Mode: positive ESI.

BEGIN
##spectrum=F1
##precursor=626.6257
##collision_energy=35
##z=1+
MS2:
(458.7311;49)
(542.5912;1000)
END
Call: Reads as inorganic or metal-containing ion. Observed at 661 s.

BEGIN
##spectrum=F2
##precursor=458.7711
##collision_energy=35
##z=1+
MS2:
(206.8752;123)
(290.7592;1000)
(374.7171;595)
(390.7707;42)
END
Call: Reads as inorganic or metal-containing ion. Observed at 662 s.

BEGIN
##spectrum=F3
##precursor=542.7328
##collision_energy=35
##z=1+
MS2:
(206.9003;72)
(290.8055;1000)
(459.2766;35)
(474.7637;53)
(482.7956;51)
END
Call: Reads as inorganic or metal-containing ion. A better scan would help confirm this. Observed at 663 s.

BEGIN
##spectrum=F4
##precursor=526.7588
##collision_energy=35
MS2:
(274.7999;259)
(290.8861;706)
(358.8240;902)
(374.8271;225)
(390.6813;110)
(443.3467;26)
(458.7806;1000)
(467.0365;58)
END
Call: Reads as inorganic or metal-containing ion. Observed at 663 s.

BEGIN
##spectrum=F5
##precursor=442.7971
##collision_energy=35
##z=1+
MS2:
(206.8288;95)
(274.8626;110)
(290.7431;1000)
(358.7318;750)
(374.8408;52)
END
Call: Reads as inorganic or metal-containing ion. Observed at 663 s.

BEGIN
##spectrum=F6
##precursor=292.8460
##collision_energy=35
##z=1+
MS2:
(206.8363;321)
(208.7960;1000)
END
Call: Reads as inorganic or metal-containing ion. A better scan would help confirm this. Observed at 664 s.

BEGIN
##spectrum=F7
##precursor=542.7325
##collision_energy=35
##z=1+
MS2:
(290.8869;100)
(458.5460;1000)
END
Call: Reads as inorganic or metal-containing ion. A better scan would help confirm this. Observed at 664 s.

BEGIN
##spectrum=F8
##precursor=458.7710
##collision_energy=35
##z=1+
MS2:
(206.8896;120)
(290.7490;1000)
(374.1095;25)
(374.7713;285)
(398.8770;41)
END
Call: Reads as inorganic or metal-containing ion. Observed at 665 s.

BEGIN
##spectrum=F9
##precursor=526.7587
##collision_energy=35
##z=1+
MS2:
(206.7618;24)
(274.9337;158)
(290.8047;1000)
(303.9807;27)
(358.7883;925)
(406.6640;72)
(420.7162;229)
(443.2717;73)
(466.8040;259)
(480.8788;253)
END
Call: Reads as inorganic or metal-containing ion. Observed at 665 s.

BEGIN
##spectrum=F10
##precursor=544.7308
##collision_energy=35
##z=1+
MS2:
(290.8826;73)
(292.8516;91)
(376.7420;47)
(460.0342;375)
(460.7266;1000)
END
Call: Reads as inorganic or metal-containing ion. Observed at 665 s.

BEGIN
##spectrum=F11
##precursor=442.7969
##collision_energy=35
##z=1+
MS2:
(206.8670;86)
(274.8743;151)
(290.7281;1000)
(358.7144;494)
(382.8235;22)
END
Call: Reads as inorganic or metal-containing ion. Observed at 666 s.

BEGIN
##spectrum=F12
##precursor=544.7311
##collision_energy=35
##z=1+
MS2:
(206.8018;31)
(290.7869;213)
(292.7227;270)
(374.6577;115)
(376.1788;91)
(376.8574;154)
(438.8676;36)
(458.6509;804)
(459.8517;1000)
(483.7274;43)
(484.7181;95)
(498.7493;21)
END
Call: Reads as inorganic or metal-containing ion. Observed at 668 s.

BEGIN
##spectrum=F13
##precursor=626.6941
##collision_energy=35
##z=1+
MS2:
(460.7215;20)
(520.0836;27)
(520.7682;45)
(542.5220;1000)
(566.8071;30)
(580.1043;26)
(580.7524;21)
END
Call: Reads as inorganic or metal-containing ion. Observed at 669 s.

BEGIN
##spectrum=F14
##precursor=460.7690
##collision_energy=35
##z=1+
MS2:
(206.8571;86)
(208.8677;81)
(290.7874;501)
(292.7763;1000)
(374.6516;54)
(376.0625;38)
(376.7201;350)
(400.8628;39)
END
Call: Reads as inorganic or metal-containing ion. Observed at 671 s.

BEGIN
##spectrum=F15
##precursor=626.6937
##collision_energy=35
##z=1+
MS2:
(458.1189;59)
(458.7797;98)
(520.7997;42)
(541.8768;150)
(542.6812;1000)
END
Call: Reads as inorganic or metal-containing ion. Observed at 673 s.

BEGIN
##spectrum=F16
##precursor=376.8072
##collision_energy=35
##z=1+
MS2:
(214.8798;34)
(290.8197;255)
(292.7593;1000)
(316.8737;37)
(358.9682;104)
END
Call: Reads as inorganic or metal-containing ion. Observed at 674 s.

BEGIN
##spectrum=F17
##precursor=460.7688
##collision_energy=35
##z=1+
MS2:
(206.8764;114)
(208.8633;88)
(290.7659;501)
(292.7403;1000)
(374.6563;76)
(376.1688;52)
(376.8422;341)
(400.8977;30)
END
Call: Reads as inorganic or metal-containing ion. Observed at 675 s.

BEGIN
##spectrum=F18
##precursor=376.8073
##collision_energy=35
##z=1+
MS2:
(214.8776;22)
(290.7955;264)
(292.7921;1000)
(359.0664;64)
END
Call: Reads as inorganic or metal-containing ion. Observed at 675 s.

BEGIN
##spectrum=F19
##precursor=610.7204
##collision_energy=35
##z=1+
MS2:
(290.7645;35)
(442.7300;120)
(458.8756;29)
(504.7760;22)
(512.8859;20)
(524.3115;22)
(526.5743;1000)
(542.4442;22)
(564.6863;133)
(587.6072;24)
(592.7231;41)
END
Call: Reads as inorganic or metal-containing ion. Observed at 676 s.

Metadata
Listed for the study as a whole: Petroselinum crispum, blank sample
MS platform: LTQ-FT (Thermo Fisher Scientific)
Sample: organism: Petroselinum crispum; tissue: root; cultivar: Paramount; treatment: cultivation shelf grown, 34S labeled
Title: LC-MS analysis of parsley
